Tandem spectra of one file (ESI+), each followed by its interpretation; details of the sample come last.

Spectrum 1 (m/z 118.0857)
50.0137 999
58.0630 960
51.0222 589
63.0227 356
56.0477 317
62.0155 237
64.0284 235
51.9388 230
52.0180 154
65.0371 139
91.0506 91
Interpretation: Tentative composition C5H12NO2+. Retention 1.5 min.

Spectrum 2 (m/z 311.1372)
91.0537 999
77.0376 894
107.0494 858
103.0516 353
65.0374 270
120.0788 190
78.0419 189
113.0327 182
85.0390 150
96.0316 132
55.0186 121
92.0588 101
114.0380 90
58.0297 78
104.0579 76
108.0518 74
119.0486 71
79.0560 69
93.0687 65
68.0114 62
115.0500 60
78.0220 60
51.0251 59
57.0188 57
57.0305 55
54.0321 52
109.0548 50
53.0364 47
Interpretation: Tentatively cyclo(L-Tyr-Phe), O=C1NC(Cc2ccc(O)cc2)C(=O)NC1Cc1ccccc1 or a related isomer (C18H18N2O3, [M+H]+). Class: Carboxylic acids and derivatives. (p = 0.51). Retention 1.2 min.
Peaks: 120.0788 C8H10N+; 119.0486 C8H7O+; 115.0500 C4H7N2O2+; 113.0327 C4H5N2O2+; 107.0494 C7H7O+; 93.0687 C7H9+; 91.0537 C7H7+; 85.0390 C3H5N2O+; 77.0376 C6H5+; 68.0114 C3H2NO+; 65.0374 C5H5+; 58.0297 C2H4NO+; 55.0186 C3H3O+; 54.0321 C3H4N+
Ranked candidates for C18H18N2O3 [M+H]+: cyclo(L-Tyr-Phe), O=C1NC(Cc2ccc(O)cc2)C(=O)NC1Cc1ccccc1: 33%; other: 67%

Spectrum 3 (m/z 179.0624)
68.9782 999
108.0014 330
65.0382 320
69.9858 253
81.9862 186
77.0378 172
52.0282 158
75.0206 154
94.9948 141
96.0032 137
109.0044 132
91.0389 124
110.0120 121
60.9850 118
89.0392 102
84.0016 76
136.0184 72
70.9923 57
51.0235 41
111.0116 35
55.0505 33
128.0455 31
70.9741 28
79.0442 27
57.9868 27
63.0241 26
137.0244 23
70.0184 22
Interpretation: [M+H]+ of C9H10N2S; best candidate, uncertain: N,N-dimethyl-1,3-benzothiazol-2-amine, CN(C)c1nc2ccccc2s1. (p = 0.60). Retention 1.2 min.
Peaks: 94.9948 C5H3S+ (C4H8N2 lost); 89.0392 C7H5+ (C2H6N2S lost); 77.0378 C6H5+; 68.9782 C3HS+; 65.0382 C5H5+; 51.0235 C4H3+
Ranked candidates for C9H10N2S [M+H]+: N,N-dimethyl-1,3-benzothiazol-2-amine, CN(C)c1nc2ccccc2s1: 60%; other: 40%

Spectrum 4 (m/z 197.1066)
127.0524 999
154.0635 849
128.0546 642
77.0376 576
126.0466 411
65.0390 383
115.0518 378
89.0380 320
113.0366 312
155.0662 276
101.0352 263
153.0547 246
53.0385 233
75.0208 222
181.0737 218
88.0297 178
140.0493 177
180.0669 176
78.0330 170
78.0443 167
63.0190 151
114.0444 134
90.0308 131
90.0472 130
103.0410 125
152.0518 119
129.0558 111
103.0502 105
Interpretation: Likely formula C13H12N2 ([M+H]+, ion C13H13N2+). (p = 0.82). Retention 1.2 min.
Peaks: 181.0737 C12H9N2+ (CH4 lost); 154.0635 C11H8N+ (C2H5N lost); 140.0493 C10H6N+ (C3H7N lost); 127.0524 C10H7+ (C3H6N2 lost); 113.0366 C9H5+ (C4H8N2 lost); 89.0380 C7H5+; 78.0330 C5H4N+; 77.0376 C6H5+; 65.0390 C5H5+; 53.0385 C4H5+

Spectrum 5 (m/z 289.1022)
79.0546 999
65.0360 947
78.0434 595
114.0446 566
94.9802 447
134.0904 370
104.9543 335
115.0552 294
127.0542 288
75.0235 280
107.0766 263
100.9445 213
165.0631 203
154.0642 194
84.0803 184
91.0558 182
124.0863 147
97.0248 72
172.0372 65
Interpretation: Fragments with one fitting formula: 127.0542 C10H7+, 84.0803 C5H10N+, 79.0546 C6H7+. Commonly read as 84.0803 (lysine or pipecolate immonium), though other structures fit. Retention 1.4 min.

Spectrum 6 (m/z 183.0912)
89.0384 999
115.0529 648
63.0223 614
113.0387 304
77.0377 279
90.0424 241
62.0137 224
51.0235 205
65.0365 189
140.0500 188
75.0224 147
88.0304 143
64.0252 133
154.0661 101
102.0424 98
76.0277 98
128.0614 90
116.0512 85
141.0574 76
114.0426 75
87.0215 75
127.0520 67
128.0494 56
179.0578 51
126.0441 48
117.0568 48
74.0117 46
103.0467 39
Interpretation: [M+H]+ of C12H10N2; best candidate, uncertain: Harman, Cc1nccc2c1[nH]c1ccccc12. (p = 0.53). Retention 1.1 min.
Peaks: 154.0661 C11H8N+ (CH3N lost); 140.0500 C10H6N+ (C2H5N lost); 128.0494 C9H6N+ (C3H5N lost); 115.0529 C9H7+ (C3H4N2 lost); 113.0387 C9H5+ (C3H6N2 lost); 89.0384 C7H5+ (C5H6N2 lost); 77.0377 C6H5+; 63.0223 C5H3+; 51.0235 C4H3+
Ranked candidates for C12H10N2 [M+H]+: Harman, Cc1nccc2c1[nH]c1ccccc12: 53%; Marinoquinoline A, Cc1nc2ccccc2c2cc[nH]c12: 3%; other: 44%

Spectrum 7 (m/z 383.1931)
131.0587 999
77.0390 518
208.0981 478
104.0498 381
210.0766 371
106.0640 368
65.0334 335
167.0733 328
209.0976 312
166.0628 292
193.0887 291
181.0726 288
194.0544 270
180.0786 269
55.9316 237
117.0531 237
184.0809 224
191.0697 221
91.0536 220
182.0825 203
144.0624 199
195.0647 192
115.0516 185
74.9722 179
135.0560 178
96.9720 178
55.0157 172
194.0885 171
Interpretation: Fragments with one fitting formula: 117.0531 C5H9O3+, 104.0498 C7H6N+, 77.0390 C6H5+. Retention 1.4 min.

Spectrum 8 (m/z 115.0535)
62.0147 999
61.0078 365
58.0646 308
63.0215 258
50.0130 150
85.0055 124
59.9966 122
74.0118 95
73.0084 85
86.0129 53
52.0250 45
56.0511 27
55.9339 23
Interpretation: Tentative composition C9H7+. Possibly formed in the source. (p = 0.90). Retention 1.1 min.
Peaks: 63.0215 C5H3+ (C4H4 lost)

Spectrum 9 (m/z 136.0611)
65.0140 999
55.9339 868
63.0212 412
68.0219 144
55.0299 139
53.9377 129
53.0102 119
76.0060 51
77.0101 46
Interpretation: Composition C5H6N5+; not identified further. Much of the strong signal is not assigned to this ion. Retention 1.1 min.

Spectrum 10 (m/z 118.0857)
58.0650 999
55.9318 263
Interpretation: Composition C5H12NO2+; not identified further. Class: Carboxylic acids and derivatives. (p = 0.97). Retention 1.0 min.
Peaks: 58.0650 C3H8N+ (C2H4O2 lost)

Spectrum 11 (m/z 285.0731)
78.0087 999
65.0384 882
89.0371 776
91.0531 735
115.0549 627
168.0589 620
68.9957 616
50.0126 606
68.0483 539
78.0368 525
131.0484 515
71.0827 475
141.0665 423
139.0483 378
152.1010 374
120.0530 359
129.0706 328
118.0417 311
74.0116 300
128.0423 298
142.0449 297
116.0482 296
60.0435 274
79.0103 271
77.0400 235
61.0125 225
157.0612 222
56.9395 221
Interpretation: Tentative composition C16H13O5+. Retention 1.5 min.

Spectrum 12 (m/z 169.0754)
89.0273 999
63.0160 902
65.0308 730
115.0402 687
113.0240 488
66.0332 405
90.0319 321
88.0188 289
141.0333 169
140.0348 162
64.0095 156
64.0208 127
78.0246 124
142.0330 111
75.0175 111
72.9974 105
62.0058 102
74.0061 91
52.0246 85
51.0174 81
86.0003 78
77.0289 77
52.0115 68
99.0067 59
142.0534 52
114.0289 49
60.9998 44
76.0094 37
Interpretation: Likely formula C11H8N2 ([M+H]+, ion C11H9N2+). A better scan would help confirm this. (p = 0.93). Retention 1.1 min.
Peaks: 66.0332 C4H4N+
Ranked candidates for C11H8N2 [M+H]+: Norharman, c1ccc2c(c1)[nH]c1cnccc12: 48%; C1=Cc2c[nH]c3cccc(c23)C=N1: 4%; other: 48%

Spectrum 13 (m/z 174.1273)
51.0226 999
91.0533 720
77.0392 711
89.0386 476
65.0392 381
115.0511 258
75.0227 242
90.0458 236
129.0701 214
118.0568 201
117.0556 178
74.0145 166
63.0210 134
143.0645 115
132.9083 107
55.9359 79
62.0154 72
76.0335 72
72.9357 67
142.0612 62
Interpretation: [M+H]+ of C12H15N; best candidate, uncertain: 2,2,4-Trimethyl-1,2-dihydroquinoline, CC1=CC(C)(C)Nc2ccccc21. (p = 0.54). Retention 1.3 min.
Peaks: 129.0701 C10H9+ (C2H7N lost); 91.0533 C7H7+ (C5H9N lost); 89.0386 C7H5+ (C5H11N lost); 77.0392 C6H5+ (C6H11N lost); 65.0392 C5H5+; 51.0226 C4H3+
Ranked candidates for C12H15N [M+H]+: 2,2,4-Trimethyl-1,2-dihydroquinoline, CC1=CC(C)(C)Nc2ccccc21: 54%; other: 46%

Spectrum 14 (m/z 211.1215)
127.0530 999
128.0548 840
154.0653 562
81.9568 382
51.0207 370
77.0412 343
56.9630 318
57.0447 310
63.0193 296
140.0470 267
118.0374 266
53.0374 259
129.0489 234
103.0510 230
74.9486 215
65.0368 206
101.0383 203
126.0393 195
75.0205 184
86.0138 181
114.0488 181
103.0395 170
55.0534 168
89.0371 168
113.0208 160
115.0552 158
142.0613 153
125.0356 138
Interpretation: Composition C14H15N2+; not identified further. A better scan would help confirm this. Much of the strong signal is not assigned to this ion. Retention 1.3 min.

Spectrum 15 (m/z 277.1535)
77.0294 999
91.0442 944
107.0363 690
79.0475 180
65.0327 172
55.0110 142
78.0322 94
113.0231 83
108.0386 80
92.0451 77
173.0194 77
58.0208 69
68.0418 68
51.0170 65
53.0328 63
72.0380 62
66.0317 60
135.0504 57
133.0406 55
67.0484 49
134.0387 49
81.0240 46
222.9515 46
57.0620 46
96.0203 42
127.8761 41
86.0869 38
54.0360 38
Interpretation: Composition C15H21N2O3+; not identified further. A better scan would help confirm this. Much of the strong signal is not assigned to this ion. Retention 1.1 min.

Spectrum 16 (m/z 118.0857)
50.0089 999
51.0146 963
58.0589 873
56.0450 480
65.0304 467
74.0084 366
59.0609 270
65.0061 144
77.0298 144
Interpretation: Tentative composition C5H12NO2+. Much of the strong signal is not assigned to this ion. Retention 1.1 min.

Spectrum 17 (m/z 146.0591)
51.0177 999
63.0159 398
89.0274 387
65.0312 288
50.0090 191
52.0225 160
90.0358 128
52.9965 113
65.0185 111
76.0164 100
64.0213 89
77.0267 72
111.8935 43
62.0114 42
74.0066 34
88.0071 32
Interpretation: Composition C9H8NO+; not identified further. Much of the strong signal is not assigned to this ion. Retention 1.1 min.

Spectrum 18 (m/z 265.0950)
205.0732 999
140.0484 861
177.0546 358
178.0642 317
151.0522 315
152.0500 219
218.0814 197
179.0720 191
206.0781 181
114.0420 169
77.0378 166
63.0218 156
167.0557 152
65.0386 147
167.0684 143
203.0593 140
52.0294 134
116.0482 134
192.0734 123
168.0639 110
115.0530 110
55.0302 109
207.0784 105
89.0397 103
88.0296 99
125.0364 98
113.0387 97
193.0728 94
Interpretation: Likely formula C16H12N2O2 ([M+H]+, ion C16H13N2O2+). A better scan would help confirm this. (p = 0.85). Retention 1.2 min.
Peaks: 205.0732 C14H9N2+ (C2H4O2 lost); 178.0642 C13H8N+ (C3H5NO2 lost); 152.0500 C11H6N+; 151.0522 C12H7+; 140.0484 C10H6N+; 116.0482 C8H6N+; 115.0530 C9H7+; 113.0387 C9H5+; 89.0397 C7H5+; 77.0378 C6H5+; 65.0386 C5H5+; 63.0218 C5H3+; 55.0302 C2H3N2+

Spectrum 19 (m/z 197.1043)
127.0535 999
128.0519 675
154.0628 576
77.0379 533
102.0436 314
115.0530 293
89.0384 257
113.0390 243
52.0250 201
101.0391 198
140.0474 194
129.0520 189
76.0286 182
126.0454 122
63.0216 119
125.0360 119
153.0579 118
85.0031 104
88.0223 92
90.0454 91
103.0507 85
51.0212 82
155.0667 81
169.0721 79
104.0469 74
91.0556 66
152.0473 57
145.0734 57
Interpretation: Likely formula C13H12N2 ([M+H]+, ion C13H13N2+). (p = 0.82). Retention 1.2 min.
Peaks: 152.0473 C11H6N+ (C2H7N lost); 140.0474 C10H6N+ (C3H7N lost); 127.0535 C10H7+ (C3H6N2 lost); 115.0530 C9H7+ (C4H6N2 lost); 113.0390 C9H5+ (C4H8N2 lost); 101.0391 C8H5+ (C5H8N2 lost); 89.0384 C7H5+; 77.0379 C6H5+; 63.0216 C5H3+; 51.0212 C4H3+

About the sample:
Source: Antarctic bacteria
MS platform: Agilent QTOF
Data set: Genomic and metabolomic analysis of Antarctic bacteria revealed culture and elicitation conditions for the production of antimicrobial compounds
